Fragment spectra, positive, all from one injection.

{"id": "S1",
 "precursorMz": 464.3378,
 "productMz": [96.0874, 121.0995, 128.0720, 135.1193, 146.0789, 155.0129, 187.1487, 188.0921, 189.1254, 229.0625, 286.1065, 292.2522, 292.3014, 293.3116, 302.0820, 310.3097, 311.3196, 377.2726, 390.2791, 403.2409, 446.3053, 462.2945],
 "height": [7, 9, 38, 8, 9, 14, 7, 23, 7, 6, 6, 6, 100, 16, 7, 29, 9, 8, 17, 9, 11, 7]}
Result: Best ion formula, uncertain: C27H46NO5+. This spectrum alone may not be enough to confirm it. Retention time: 6.3 min.
Annotated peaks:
310.3097: C20H40NO+
292.3014: C20H38N+
189.1254: C13H17O+
188.0921: C8H14NO4+
187.1487: C14H19+
128.0720: C6H10NO2+
121.0995: C9H13+

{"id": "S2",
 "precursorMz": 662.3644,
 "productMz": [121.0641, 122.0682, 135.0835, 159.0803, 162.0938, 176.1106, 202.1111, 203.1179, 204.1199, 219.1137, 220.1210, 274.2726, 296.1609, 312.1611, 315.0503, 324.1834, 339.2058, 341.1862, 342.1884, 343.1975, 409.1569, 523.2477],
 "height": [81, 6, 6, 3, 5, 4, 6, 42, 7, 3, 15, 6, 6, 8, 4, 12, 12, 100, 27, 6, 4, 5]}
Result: Best ion formula, uncertain: C41H48N3O5+. This scan alone may not settle the call. Retention time: 3.9 min.
Annotated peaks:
523.2477: C34H35O5+
409.1569: C26H21N2O3+
343.1975: C20H27N2O3+
339.2058: C21H27N2O2+
312.1611: C19H22NO3+
203.1179: C12H15N2O+
121.0641: C8H9O+

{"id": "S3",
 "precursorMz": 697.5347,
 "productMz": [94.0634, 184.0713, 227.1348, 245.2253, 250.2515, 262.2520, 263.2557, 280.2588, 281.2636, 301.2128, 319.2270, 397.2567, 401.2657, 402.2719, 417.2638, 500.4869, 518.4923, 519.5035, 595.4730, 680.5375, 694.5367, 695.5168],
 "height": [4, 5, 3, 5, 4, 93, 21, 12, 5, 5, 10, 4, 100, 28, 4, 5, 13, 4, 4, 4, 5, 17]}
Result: Best ion formula, uncertain: C42H74NaO6+. This scan alone may not settle the call. Retention time: 12.8 min.

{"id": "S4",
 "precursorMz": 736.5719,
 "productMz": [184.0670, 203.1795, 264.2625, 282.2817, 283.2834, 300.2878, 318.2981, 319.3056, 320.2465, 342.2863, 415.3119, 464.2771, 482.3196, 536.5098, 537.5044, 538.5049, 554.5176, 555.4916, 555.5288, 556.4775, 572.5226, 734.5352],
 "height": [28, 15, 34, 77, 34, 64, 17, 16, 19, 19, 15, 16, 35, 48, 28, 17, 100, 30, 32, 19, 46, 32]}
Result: Best ion formula, uncertain: C43H78NO8+. Retention time: 12.3 min.
Annotated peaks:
556.4775: C36H62NO3+
555.5288: C35H71O4+
554.5176: C34H68NO4+
537.5044: C38H65O+
536.5098: C34H66NO3+
320.2465: C16H34NO5+
318.2981: C18H40NO3+
300.2878: C18H38NO2+
282.2817: C18H36NO+
203.1795: C15H23+

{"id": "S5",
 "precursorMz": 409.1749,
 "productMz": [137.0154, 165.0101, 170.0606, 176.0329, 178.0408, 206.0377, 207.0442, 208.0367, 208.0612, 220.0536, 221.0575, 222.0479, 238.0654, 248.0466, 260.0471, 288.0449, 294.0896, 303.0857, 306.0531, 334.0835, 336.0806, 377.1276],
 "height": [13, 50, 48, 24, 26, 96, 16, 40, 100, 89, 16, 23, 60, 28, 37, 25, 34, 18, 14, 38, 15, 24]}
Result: Likely metal adduct ion. Retention time: 3.0 min.

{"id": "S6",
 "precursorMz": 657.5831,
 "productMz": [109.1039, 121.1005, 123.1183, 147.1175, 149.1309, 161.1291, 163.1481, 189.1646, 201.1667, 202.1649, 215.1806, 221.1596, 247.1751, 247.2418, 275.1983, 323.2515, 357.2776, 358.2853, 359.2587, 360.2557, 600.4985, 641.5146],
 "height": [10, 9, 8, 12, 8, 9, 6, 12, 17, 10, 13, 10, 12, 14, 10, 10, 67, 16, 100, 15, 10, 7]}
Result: Best ion formula, uncertain: C43H77O4+. Retention time: 13.3 min.
Annotated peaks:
359.2587: C23H35O3+
357.2776: C24H37O2+
275.1983: C18H27O2+
247.2418: C18H31+
215.1806: C16H23+
189.1646: C14H21+
163.1481: C12H19+
149.1309: C11H17+
147.1175: C11H15+
123.1183: C9H15+
121.1005: C9H13+

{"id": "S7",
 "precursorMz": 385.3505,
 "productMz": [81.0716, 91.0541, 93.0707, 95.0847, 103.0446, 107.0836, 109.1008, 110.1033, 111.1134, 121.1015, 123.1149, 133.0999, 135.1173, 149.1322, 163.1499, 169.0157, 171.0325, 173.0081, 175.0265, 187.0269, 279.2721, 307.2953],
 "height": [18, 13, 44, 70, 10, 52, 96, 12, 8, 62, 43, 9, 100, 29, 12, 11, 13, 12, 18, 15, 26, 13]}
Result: Best ion formula, uncertain: C27H45O+. Retention time: 10.1 min.
Annotated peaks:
163.1499: C12H19+
149.1322: C11H17+
135.1173: C10H15+
133.0999: C10H13+
123.1149: C9H15+
121.1015: C9H13+
109.1008: C8H13+
107.0836: C8H11+
95.0847: C7H11+
93.0707: C7H9+
91.0541: C7H7+
81.0716: C6H9+

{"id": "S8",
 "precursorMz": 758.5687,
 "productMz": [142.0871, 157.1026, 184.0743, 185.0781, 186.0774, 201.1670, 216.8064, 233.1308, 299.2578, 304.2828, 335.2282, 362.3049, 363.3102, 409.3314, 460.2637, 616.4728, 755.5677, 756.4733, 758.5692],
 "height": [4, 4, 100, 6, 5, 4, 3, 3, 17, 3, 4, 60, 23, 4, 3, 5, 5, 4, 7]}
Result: Probably PC 34:2, C42H80NO8P, as [M+H]+. Retention time: 11.3 min.
Annotated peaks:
758.5692: C42H81NO8P+ (precursor)
362.3049: C23H40NO2+
299.2578: C18H35O3+
157.1026: C12H13+

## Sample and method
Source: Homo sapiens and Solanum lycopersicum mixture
Instrument: maXis
Study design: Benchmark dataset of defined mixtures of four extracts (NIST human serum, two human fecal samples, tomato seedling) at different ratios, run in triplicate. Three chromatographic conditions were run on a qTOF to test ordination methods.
Extract: 70/30 methanol/water, SPE Oasis HLB
Material: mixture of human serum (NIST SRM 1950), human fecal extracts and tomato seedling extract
Serum percent: 0
Data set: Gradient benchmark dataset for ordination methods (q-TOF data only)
